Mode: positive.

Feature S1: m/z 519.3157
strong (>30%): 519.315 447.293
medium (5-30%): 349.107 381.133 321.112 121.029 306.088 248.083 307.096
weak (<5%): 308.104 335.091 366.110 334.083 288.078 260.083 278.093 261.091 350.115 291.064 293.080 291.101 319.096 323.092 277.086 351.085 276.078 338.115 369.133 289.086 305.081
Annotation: Likely formula C24H48O10 ([M+Na]+, ion C24H48NaO10+). This ion alone may not settle the call. Elutes at 399 s.
Peak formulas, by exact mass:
121.029 C7H5O2+
447.293 C21H44NaO8+ loss of C3H4O2
519.315 precursor

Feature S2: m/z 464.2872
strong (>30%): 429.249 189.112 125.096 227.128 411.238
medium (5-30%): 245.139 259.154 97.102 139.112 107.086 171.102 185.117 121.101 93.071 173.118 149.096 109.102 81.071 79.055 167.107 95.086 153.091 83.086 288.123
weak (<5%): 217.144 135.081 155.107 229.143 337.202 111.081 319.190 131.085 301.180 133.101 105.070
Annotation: Fragments with one fitting formula: 173.118 C9H17O3+, 171.102 C9H15O3+, 149.096 C10H13O+, 139.112 C9H15O+, 125.096 C8H13O+, 121.101 C9H13+, 109.102 C8H13+, 107.086 C8H11+, 97.102 C7H13+, 95.086 C7H11+, 93.071 C7H9+, 83.086 C6H11+, 81.071 C6H9+, 79.055 C6H7+. Tentative formulas, best first: C22H42NO9+ 0.27. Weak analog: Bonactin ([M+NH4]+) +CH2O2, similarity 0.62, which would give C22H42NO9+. Elutes at 399 s.

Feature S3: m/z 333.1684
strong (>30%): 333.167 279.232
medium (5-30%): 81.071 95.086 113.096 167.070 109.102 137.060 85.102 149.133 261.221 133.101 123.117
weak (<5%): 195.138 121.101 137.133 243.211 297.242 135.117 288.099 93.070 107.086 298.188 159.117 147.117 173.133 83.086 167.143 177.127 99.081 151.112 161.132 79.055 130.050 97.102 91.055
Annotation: Fragments with one fitting formula: 173.133 C13H17+, 161.132 C12H17+, 159.117 C12H15+, 151.112 C10H15O+, 149.133 C11H17+, 147.117 C11H15+, 137.133 C10H17+, 135.117 C10H15+, 133.101 C10H13+, 130.050 C5H8NO3+, 123.117 C9H15+, 121.101 C9H13+, 113.096 C7H13O+, 109.102 C8H13+, 107.086 C8H11+, 99.081 C6H11O+, 97.102 C7H13+, 95.086 C7H11+, 93.070 C7H9+, 91.055 C7H7+, 85.102 C6H13+, 83.086 C6H11+, 81.071 C6H9+, 79.055 C6H7+. Elutes at 400 s.

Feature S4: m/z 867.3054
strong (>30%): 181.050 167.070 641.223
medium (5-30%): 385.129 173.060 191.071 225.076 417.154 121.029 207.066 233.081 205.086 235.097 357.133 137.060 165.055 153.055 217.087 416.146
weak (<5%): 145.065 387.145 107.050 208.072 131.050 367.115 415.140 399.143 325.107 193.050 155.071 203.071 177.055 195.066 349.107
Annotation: Likely formula C44H50O18 ([M+H]+, ion C44H51O18+). Elutes at 400 s.
Structure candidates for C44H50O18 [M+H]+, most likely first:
0.13 COc1cc(C(=O)C(CO)Oc2c(OC)cc(C3OCC4C(c5cc(OC)c(OC(CO)C(=O)c6cc(OC)c(O)c(OC)c6)c(OC)c5)OCC34)cc2OC)cc(OC)c1O (in silico)
0.87 not listed
Peak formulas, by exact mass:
107.050 C7H7O+
121.029 C7H5O2+
131.050 C9H7O+
137.060 C8H9O2+
145.065 C10H9O+
153.055 C8H9O3+
165.055 C9H9O3+
167.070 C9H11O3+
173.060 C11H9O2+
181.050 C9H9O4+
191.071 C11H11O3+
205.086 C12H13O3+
207.066 C11H11O4+
217.087 C13H13O3+
225.076 C11H13O5+
233.081 C13H13O4+
235.097 C13H15O4+
357.133 C20H21O6+
385.129 C21H21O7+
387.145 C21H23O7+
415.140 C22H23O8+
417.154 C22H25O8+
641.223 C33H37O13+

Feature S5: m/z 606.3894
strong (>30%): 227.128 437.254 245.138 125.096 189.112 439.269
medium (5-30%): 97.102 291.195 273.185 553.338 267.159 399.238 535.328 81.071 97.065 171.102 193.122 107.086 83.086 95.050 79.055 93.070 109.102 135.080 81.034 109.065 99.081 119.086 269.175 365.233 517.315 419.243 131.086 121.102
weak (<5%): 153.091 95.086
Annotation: Fragments with one fitting formula: 171.102 C9H15O3+, 135.080 C9H11O+, 131.086 C10H11+, 125.096 C8H13O+, 121.102 C9H13+, 119.086 C9H11+, 109.102 C8H13+, 109.065 C7H9O+, 107.086 C8H11+, 99.081 C6H11O+, 97.102 C7H13+, 97.065 C6H9O+, 95.050 C6H7O+, 93.070 C7H9+, 83.086 C6H11+, 81.071 C6H9+, 81.034 C5H5O+, 79.055 C6H7+. Elutes at 402 s.

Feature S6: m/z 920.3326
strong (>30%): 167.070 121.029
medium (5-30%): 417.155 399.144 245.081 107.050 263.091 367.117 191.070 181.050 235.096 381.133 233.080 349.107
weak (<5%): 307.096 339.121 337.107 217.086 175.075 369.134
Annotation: Likely formula C47H50O18 ([M+NH4]+, ion C47H54NO18+). Elutes at 402 s.
Peak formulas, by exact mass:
107.050 C7H7O+
121.029 C7H5O2+
167.070 C9H11O3+
181.050 C9H9O4+
191.070 C11H11O3+
217.086 C13H13O3+
235.096 C13H15O4+
245.081 C14H13O4+
263.091 C14H15O5+
307.096 C19H15O4+
337.107 C20H17O5+
349.107 C21H17O5+
367.117 C21H19O6+
381.133 C22H21O6+
399.144 C22H23O7+
417.155 C22H25O8+

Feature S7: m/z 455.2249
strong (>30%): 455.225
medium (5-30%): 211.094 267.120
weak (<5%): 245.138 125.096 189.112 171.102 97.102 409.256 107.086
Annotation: Ion formula probably C21H36NaO9+. Elutes at 404 s.
Peak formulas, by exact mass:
97.102 C7H13+
125.096 C8H13O+
171.102 C9H15O3+
189.112 C9H17O4+
211.094 C9H16NaO4+
245.138 C12H21O5+
267.120 C12H20NaO5+ loss of C9H16O4
455.225 precursor

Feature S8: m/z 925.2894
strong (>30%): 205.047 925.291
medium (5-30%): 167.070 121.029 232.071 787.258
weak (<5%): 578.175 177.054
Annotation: Likely formula C47H50O18 ([M+Na]+, ion C47H50NaO18+). This ion alone may not settle the call. Elutes at 405 s.
Peak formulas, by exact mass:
121.029 C7H5O2+
167.070 C9H11O3+
205.047 C9H10NaO4+
787.258 C40H44NaO15+ loss of C7H6O3
925.291 precursor

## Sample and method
Sample origin: Mus musculus
Mass spectrometer: Q Exactive
Study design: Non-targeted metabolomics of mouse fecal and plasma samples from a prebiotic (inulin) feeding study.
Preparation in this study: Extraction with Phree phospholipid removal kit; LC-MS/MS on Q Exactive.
Extract: Phree phospholipid removal kit
Treatment: inulin prebiotic
Dataset: Plasma and Fecal Samples
Keywords: metabolomics, plasma
MassIVE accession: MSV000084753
